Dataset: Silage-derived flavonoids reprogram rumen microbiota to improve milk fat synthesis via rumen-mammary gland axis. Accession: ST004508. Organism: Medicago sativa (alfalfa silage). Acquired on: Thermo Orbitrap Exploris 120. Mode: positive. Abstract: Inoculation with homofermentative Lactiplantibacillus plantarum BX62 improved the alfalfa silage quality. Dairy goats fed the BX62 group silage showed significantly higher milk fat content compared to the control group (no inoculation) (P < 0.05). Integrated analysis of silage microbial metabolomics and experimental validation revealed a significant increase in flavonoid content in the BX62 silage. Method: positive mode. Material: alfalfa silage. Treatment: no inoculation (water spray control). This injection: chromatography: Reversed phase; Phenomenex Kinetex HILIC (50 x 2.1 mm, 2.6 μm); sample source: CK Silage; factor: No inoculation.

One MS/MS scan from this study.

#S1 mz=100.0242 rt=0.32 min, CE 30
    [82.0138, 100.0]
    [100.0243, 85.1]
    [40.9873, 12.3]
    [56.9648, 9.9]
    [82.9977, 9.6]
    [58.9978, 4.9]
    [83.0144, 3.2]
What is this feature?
Probably not a sample metabolite as such: magnesium adduct ion, MgC2H6NO2+. (p = 0.77)
